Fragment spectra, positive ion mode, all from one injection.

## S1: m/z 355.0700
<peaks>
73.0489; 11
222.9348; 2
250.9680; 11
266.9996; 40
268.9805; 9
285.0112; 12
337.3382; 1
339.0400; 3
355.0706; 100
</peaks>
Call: Reads as siloxane background ion. Retention time: 4.0 min.

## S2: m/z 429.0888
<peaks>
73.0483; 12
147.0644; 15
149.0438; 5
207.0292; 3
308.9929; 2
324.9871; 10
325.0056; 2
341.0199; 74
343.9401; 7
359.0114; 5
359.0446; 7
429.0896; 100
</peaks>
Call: Reads as siloxane background ion. Retention time: 4.0 min.

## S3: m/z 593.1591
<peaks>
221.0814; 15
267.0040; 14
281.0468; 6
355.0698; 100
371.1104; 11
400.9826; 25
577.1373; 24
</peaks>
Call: Reads as siloxane background ion. Retention time: 4.0 min.

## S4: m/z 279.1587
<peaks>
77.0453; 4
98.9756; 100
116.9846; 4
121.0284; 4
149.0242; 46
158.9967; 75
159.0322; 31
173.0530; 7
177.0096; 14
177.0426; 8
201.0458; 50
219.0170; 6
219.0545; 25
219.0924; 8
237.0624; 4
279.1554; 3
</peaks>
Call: Reads as calcium adduct ion (CaC10H27N2O4+). Retention time: 4.2 min.

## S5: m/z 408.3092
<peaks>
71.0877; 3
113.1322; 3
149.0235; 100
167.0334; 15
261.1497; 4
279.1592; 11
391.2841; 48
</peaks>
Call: Likely formula C24H38O4 ([M+NH4]+, ion C24H42NO4+). Likely class: Benzene and substituted derivatives. Retention time: 4.2 min.
Ranked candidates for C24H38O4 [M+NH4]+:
  Bis(2-ethylhexyl) terephthalate, CCCCC(CC)COC(=O)c1ccc(C(=O)OCC(CC)CCCC)cc1: 0.30
  bis(2-ethylhexyl) benzene-1,3-dicarboxylate, CCCCC(CC)COC(=O)c1cccc(C(=O)OCC(CC)CCCC)c1: 0.09
  dioctyl benzene-1,4-dicarboxylate, CCCCCCCCOC(=O)c1ccc(C(=O)OCCCCCCCC)cc1: 0.06
  bis(6-methylheptyl) benzene-1,3-dicarboxylate, CC(C)CCCCCOC(=O)c1cccc(C(=O)OCCCCCC(C)C)c1: 0.04
  dioctyl benzene-1,3-dicarboxylate, CCCCCCCCOC(=O)c1cccc(C(=O)OCCCCCCCC)c1: 0.04
  none of these: 0.47
Peak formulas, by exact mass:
  391.2841 = C24H39O4+
  279.1592 = C16H23O4+
  167.0334 = C8H7O4+
  149.0235 = C8H5O3+

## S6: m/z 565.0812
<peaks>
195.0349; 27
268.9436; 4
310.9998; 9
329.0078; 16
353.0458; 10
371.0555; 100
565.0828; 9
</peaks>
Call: Tentative formulas, best first: C16H27N2O16P2+ (score 0.28, explains 88%). Retention time: 4.2 min.

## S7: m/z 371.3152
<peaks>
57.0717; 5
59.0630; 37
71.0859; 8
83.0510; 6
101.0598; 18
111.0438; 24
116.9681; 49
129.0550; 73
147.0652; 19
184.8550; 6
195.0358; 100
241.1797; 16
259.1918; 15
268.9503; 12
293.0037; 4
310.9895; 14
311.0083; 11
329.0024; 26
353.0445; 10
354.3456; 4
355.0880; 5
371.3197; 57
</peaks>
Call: Composition C22H43O4+; not identified further. This scan alone may not settle the call. Retention time: 4.3 min.

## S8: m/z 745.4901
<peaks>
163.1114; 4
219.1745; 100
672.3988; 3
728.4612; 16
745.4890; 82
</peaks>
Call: Tentatively CC(C)(C)c1cc(Cn2c(=O)n(Cc3cc(C(C)(C)C)c(O)c(C(C)(C)C)c3)c(=O)n(Cc3cc(C(C)(C)C)c(O)c(C(C)(C)C)c3)c2=O)ccc1O (C44H61N3O6, [M+NH4]+). Likely class: Benzene and substituted derivatives. Retention time: 4.3 min.
Ranked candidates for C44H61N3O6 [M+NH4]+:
  CC(C)(C)c1cc(Cn2c(=O)n(Cc3cc(C(C)(C)C)c(O)c(C(C)(C)C)c3)c(=O)n(Cc3cc(C(C)(C)C)c(O)c(C(C)(C)C)c3)c2=O)ccc1O: 0.67
  none of these: 0.33
Peak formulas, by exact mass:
  745.4890 = C44H65N4O6+ (precursor)
  728.4612 = C44H62N3O6+
  219.1745 = C15H23O+
  163.1114 = C11H15O+

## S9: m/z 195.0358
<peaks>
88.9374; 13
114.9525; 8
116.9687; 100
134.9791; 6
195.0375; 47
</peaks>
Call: Reads as inorganic or metal-containing ion. Retention time: 4.3 min.

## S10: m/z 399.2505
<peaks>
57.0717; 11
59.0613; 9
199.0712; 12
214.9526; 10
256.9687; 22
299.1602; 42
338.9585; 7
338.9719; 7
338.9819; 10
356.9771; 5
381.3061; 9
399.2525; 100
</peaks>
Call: Composition C18H40O7P+; not identified further. This scan alone may not settle the call. Retention time: 4.3 min.

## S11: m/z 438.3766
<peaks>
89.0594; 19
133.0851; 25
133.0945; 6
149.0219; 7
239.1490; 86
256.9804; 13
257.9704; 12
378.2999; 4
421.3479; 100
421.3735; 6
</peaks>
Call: Likely formula C23H48O6 ([M+NH4]+, ion C23H52NO6+). Likely class: Organooxygen compounds. This scan alone may not settle the call. Retention time: 4.3 min.
Ranked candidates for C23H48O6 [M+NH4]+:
  2-[2-[2-[2-(2-tridecoxyethoxy)ethoxy]ethoxy]ethoxy]ethanol, CCCCCCCCCCCCCOCCOCCOCCOCCOCCO: 0.31
  none of these: 0.69
Peak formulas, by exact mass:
  239.1490 = C10H23O6+

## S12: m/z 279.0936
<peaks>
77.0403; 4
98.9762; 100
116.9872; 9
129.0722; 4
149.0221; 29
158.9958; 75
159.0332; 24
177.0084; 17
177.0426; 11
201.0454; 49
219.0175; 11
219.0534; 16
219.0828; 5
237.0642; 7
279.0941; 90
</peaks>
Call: Composition C18H16OP+; not identified further. Much of the strong signal is not assigned to this ion. Retention time: 4.4 min.

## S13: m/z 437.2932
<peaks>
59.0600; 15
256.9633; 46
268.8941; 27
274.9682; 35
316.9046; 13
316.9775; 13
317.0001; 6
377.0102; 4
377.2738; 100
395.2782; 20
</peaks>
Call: Losses from the precursor: C2H4O2 to 377.2738. Small ions: 59.0600 C2H7N2+. Retention time: 4.4 min.

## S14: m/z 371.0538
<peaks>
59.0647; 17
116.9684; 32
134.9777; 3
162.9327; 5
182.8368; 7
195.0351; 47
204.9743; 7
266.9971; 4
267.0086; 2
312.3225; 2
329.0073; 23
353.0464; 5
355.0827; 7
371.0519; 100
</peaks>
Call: Reads as metal adduct ion. This scan alone may not settle the call. Retention time: 4.5 min.

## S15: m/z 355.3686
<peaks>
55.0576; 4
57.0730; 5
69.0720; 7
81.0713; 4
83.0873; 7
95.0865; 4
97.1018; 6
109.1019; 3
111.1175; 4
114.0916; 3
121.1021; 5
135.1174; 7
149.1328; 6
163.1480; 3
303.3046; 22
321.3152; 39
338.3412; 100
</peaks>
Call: Tentative composition C22H47N2O+. Retention time: 4.5 min.
Peak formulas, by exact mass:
  338.3412 = C22H44NO+
  149.1328 = C11H17+
  135.1174 = C10H15+
  121.1021 = C9H13+
  97.1018 = C7H13+
  95.0865 = C7H11+

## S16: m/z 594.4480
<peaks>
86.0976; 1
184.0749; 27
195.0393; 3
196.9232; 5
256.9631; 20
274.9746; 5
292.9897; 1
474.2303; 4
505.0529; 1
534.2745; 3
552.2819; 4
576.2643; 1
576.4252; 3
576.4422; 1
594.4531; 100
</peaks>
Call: Likely formula C31H64NO7P ([M+H]+, ion C31H65NO7P+). Retention time: 4.5 min.

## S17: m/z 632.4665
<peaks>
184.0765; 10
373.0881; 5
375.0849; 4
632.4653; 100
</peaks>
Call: A weak lead: LPC 26:2, C34H66NO7P, [M+H]+. This scan alone may not settle the call. Retention time: 4.5 min.
Peak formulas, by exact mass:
  632.4653 = C34H67NO7P+ (precursor)
  184.0765 = C12H10NO+

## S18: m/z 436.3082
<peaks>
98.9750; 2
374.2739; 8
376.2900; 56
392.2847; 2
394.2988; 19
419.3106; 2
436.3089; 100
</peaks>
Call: Tentative formulas, best first: C22H46NO5S+ (score 0.49, explains 85%). Losses from the precursor: C2H2O to 394.2988, C2H4O2 to 376.2900. Retention time: 4.5 min.

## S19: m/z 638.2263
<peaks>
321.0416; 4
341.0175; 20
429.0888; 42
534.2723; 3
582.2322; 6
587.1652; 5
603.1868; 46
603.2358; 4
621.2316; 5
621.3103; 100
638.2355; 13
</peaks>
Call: Reads as siloxane background ion. Retention time: 4.6 min.

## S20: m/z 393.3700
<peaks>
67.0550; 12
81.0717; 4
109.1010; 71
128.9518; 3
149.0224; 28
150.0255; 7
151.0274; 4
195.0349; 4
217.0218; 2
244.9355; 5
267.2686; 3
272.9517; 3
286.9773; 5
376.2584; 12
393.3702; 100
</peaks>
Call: Small ions: 109.1010 C8H13+, 67.0550 C5H7+. Retention time: 4.6 min.

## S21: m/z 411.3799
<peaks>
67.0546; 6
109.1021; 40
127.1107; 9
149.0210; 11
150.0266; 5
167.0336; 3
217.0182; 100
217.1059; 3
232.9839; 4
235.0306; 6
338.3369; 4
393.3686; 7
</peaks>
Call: Small ions: 109.1021 C8H13+, 67.0546 C5H7+. Retention time: 4.7 min.

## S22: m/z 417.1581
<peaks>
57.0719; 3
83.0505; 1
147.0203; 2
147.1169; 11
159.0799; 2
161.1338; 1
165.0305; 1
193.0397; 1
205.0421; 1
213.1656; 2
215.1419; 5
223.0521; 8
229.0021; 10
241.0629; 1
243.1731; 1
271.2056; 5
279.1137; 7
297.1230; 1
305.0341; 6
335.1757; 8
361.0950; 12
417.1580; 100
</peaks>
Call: [M+H]+ of C19H30O6P2, probably CC(C)(C)c1ccc(OP2OCC3(COP(O)OC3)CO2)c(C(C)(C)C)c1. Likely class: Benzene and substituted derivatives. Retention time: 4.7 min.
Ranked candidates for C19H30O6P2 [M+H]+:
  CC(C)(C)c1ccc(OP2OCC3(COP(O)OC3)CO2)c(C(C)(C)C)c1: 0.79
  none of these: 0.21
Peak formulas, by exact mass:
  417.1580 = C19H31O6P2+ (precursor)
  361.0950 = C15H23O6P2+
  335.1757 = C19H28O3P+
  305.0341 = C11H15O6P2+
  229.0021 = C5H11O6P2+ (*OP1OCC2(COP(O)OC2)CO1)
  223.0521 = C11H12O3P+
  193.0397 = C3H15O5P2+
  161.1338 = C12H17+
  159.0799 = C11H11O+
  147.1169 = C11H15+
  147.0203 = C5H8O3P+

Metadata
Sample metadata: run type: pooled QC; method: positive ion mode
Title: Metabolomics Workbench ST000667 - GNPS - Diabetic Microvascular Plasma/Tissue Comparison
Keywords: Metabolomics Workbench, ST000667, MS analysis
